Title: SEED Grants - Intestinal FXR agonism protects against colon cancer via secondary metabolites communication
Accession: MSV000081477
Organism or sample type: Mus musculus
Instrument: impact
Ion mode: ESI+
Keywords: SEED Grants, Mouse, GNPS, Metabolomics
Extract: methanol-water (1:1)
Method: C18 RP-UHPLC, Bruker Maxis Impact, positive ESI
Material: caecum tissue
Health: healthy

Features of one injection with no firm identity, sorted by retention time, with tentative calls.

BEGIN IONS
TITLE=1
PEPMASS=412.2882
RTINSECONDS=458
102.0542 7 C4H8NO2+
104.0529 53 C4H10NS+
119.0898 6 C6H15S+
133.0322 100 C5H9O2S+
133.0609 5
150.0584 95 C5H12NO2S+
151.0588 5
152.0528 6 C8H10NS+
175.1515 8 C10H23S+
263.2332 7
318.2823 14
319.2805 8
364.2850 66 C22H38NO3+ (loss of CH4S)
365.2926 9
END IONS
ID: A weak lead: FA 18:2 amide of methionine, C23H41NO3S, [M+H]+.

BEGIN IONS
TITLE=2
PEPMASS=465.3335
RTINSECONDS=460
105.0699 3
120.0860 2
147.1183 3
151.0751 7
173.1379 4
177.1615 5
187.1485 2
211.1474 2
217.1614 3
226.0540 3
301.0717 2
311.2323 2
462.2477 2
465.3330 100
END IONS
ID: Tentative composition C29H46NaO3+.

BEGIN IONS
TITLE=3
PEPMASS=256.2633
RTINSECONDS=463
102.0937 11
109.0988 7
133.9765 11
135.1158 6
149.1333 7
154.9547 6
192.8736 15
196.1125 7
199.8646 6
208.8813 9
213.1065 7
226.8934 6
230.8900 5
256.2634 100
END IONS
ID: Tentative composition C16H34NO+.

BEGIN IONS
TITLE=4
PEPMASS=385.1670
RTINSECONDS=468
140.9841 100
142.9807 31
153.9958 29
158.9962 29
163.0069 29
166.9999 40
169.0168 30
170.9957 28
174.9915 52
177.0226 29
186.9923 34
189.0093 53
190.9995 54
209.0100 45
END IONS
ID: Likely metal adduct ion.

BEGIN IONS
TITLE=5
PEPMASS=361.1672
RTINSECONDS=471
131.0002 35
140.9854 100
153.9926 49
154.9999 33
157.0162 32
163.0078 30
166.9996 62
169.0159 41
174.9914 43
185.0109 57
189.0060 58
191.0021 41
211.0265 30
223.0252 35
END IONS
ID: Likely metal adduct ion.

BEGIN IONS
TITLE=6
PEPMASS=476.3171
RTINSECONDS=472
103.0548 13 C8H7+
120.0808 100 C8H10N+
121.0846 19
129.0705 13 C10H9+
131.0852 26 C10H11+
133.1013 28 C10H13+
166.0854 29 C9H12NO2+
169.0978 19
171.1164 16 C13H15+
343.1945 98 C24H25NO+•
344.1975 42
361.2065 80
362.2071 24
474.3036 27
END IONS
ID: Probably FA 22:6 amide of phenylalanine, C31H41NO3, as [M+H]+. This scan alone may not settle the call.

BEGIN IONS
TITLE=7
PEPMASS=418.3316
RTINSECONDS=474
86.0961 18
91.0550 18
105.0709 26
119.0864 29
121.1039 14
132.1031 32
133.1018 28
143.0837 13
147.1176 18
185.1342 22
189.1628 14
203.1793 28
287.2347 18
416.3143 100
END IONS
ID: Tentative composition C26H44NO3+. This scan alone may not settle the call.

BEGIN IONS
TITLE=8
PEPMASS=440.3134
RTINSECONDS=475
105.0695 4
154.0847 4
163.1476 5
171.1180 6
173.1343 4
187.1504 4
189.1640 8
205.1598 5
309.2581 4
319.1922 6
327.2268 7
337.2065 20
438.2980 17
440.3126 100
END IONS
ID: Tentative composition C26H43NNaO3+. This ion alone may not settle the call.

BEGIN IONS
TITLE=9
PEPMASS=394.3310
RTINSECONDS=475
86.0974 60 C5H12N+
91.0544 6 C7H7+
93.0720 9
95.0874 10
105.0686 13
107.0882 9
109.0993 21
119.0873 9
121.1021 13 C9H13+
123.1189 5
132.1024 100 C6H14NO2+
133.1065 17
135.1155 7
348.3408 6
END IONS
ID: Probably FA 18:2 amide of leucine, C24H43NO3, as [M+H]+. This scan alone may not settle the call.

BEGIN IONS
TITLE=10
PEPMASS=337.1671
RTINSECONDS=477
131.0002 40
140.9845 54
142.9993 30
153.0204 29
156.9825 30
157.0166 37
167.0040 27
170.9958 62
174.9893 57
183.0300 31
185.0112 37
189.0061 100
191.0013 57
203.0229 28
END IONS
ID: Likely metal adduct ion.

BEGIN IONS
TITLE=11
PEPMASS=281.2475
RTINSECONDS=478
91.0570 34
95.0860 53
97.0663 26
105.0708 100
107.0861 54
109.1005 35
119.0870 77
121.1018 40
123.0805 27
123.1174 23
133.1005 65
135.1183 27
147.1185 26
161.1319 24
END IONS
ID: The ion is C18H33O2+. This scan alone may not settle the call.

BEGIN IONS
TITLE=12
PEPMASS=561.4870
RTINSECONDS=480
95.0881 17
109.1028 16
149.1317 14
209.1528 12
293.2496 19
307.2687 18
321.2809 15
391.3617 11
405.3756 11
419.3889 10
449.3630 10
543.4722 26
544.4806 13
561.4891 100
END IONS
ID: Tentative composition C36H65O4+.

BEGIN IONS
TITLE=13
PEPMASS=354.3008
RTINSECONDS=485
94.0602 11
96.0830 8
118.0668 10
125.1347 8
128.0726 25
140.0713 100 C7H10NO2+
141.0758 10
168.1054 7
226.2501 12
276.2693 24 C19H34N+ (loss of C2H6O3)
294.2787 8 C19H36NO+ (loss of C2H4O2)
307.8134 9
336.2881 12
354.2993 86 C21H40NO3+ (precursor)
END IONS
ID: Tentative composition C21H40NO3+.

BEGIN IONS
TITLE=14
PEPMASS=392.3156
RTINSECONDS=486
95.0814 9
109.1007 13 C8H13+
110.0607 19 C6H8NO+
123.1166 16 C9H15+
128.0721 18
135.1185 13
140.0699 97 C7H10NO2+
166.0859 22 C9H12NO2+
168.1004 9
177.1684 14
191.1789 12 C14H23+
203.1835 10
255.2078 14
392.3141 100 C24H42NO3+ (precursor)
END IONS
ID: Tentative composition C24H42NO3+.

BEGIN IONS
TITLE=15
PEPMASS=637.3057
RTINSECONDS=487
147.1161 9 C11H15+
239.0469 6 C11H12O4P+
295.1108 3
337.0239 39 C11H15O8P2+
338.0271 4
393.0869 42 C15H23O8P2+
394.0893 6
469.1184 10 C21H27O8P2+
525.1811 40 C25H35O8P2+
526.1839 10
581.2435 100 C29H43O8P2+ (loss of C4H8)
582.2474 30
583.2477 6
637.3055 24 C33H51O8P2+ (precursor)
END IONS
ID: Tentative composition C33H51O8P2+.
Possible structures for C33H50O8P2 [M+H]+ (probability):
CC(C)(C)c1ccc(OP2(=O)OCC3(CO2)COP(=O)(Oc2ccc(C(C)(C)C)cc2C(C)(C)C)OC3)c(C(C)(C)C)c1: 47%
not listed: 53%

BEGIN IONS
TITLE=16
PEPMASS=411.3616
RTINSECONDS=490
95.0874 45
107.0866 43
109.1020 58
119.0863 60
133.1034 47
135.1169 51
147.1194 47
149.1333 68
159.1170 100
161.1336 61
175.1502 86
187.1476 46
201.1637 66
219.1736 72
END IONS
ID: The ion is C29H47O+.

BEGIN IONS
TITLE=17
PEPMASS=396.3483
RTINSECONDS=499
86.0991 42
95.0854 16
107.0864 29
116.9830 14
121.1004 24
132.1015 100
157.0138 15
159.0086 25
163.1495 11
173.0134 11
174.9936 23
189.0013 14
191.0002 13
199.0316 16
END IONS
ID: A weak lead: FA 18:1 amide of leucine, C24H45NO3, [M+H]+.

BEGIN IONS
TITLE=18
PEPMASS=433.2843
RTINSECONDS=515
188.1064 63 C12H14NO+
203.1184 36 C12H15N2O+
214.1234 16 C14H16NO+
216.1380 100 C14H18NO+
217.1388 31
231.1493 43 C14H19N2O+
361.1913 17 C23H25N2O2+ (loss of C5H12)
375.2066 62 C24H27N2O2+ (loss of C4H10)
376.2139 17 C24H28N2O2+•
377.2226 54 C24H29N2O2+ (loss of C4H8)
403.2400 15
416.2626 21
417.2563 23
433.2817 48 C28H37N2O2+ (precursor)
END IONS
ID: [M+H]+ of C28H36N2O2, probably CCOc1ccc2c(c1)C(C)=CC(C)(C)N2c1cc(OCC)cc2c1NC(C)(C)C=C2C.
Possible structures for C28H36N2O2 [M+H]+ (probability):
CCOc1ccc2c(c1)C(C)=CC(C)(C)N2c1cc(OCC)cc2c1NC(C)(C)C=C2C: 70%
not listed: 30%

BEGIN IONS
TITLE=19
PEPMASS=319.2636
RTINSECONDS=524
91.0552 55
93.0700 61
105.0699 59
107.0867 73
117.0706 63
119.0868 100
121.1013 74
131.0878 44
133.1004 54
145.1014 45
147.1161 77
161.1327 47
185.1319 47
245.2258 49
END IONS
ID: By mass alone: 161.1327 C12H17+, 145.1014 C11H13+, 121.1013 C9H13+, 117.0706 C9H9+, 105.0699 C8H9+, 93.0700 C7H9+. No confident formula. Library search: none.

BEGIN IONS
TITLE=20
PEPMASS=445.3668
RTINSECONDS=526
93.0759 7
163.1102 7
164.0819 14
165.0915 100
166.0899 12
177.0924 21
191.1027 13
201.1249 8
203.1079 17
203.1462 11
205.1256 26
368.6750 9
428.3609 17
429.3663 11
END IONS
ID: The ion is C29H49O3+.

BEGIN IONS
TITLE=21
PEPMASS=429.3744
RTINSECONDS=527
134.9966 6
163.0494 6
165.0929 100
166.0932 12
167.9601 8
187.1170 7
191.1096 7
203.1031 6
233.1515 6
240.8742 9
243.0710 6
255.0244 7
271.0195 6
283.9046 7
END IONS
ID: Tentative composition C29H49O2+. This scan alone may not settle the call. Some main peaks are unassigned, so the spectrum may be mixed.

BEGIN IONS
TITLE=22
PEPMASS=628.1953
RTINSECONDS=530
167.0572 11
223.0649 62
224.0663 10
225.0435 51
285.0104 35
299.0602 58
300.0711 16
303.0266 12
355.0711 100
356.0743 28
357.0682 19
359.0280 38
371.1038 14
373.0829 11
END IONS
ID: Likely siloxane background ion.

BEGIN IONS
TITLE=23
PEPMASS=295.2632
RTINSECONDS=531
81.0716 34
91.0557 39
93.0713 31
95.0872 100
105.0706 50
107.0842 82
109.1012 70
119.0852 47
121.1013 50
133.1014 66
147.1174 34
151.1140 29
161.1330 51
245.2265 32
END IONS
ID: The ion is C19H35O2+.

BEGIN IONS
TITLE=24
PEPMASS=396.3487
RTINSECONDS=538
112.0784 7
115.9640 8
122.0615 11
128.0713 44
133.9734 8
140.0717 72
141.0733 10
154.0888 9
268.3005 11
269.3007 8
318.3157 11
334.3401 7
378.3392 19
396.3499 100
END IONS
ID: Losses from the precursor: H2O to 378.3392. By mass alone: 128.0713 C6H10NO2+. No confident formula. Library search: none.

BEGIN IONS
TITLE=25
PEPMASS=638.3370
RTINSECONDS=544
215.1438 8 C15H19O+
223.0511 44 C11H12O3P+
271.2054 20 C19H27O+
279.1143 30 C15H20O3P+
335.1768 20 C19H28O3P+
397.0610 9 C17H19O7P2+
453.1244 29 C21H27O7P2+
454.1266 9
509.1868 100 C25H35O7P2+
510.1929 23
565.2458 27 C29H43O7P2+ (loss of C4H11N)
566.2481 13
621.3105 42 C33H51O7P2+ (loss of NH3)
622.3123 17
END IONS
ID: Tentatively CC(C)(C)c1ccc(OP2OCC3(CO2)COP(=O)(Oc2ccc(C(C)(C)C)cc2C(C)(C)C)OC3)c(C(C)(C)C)c1 (C33H50O7P2, [M+NH4]+).
Possible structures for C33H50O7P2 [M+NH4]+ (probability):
CC(C)(C)c1ccc(OP2OCC3(CO2)COP(=O)(Oc2ccc(C(C)(C)C)cc2C(C)(C)C)OC3)c(C(C)(C)C)c1: 53%
not listed: 47%

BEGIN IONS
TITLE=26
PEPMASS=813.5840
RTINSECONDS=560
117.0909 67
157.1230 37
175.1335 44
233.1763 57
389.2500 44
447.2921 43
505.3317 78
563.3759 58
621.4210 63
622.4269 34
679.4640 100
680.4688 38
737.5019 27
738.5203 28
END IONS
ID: By mass alone: 157.1230 C9H17O2+, 117.0909 C6H13O2+. No confident formula. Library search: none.

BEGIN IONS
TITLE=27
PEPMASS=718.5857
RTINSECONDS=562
193.1902 6
254.2463 9
254.2831 8
266.2848 16 C18H36N+
282.2744 7
284.2967 42
285.3002 9
326.3172 7
520.5048 22
521.5121 9
538.5212 100 C34H68NO3+
539.5214 24
556.5233 24 C38H68O2+•
557.5396 15
END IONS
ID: Probably HexCer 34:0;O3, C40H79NO9, as [M+H]+.

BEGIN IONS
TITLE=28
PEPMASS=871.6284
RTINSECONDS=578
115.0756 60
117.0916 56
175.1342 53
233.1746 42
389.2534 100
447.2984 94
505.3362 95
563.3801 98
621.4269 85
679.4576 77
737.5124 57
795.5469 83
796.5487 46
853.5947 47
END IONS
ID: By mass alone: 117.0916 C6H13O2+, 115.0756 C6H11O2+. No confident formula. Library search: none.

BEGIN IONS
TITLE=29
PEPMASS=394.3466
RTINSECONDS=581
133.0836 1
134.0970 17 C9H12N+
134.1554 1
135.1006 3
251.1612 1
297.3028 1
305.8862 1
313.2097 1
320.0927 1
322.2525 12 C23H32N+ (*C(C)(C)c1ccc(Nc2ccc(C(C)(C)CC(C)(C)C)cc2)cc1)
323.2560 8
324.2649 1
336.2664 1
394.3473 100 C28H44N+ (precursor)
END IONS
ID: [M+H]+ of C28H43N, probably DODPA, CC(C)(C)CC(C)(C)c1ccc(Nc2ccc(C(C)(C)CC(C)(C)C)cc2)cc1. This scan alone may not settle the call.
Possible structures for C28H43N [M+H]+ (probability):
DODPA, CC(C)(C)CC(C)(C)c1ccc(Nc2ccc(C(C)(C)CC(C)(C)C)cc2)cc1: 72%
CCC(C)CC(C)(C)c1ccc(Nc2ccc(C(C)(C)CC(C)(C)C)cc2)cc1: 5%
not listed: 23%
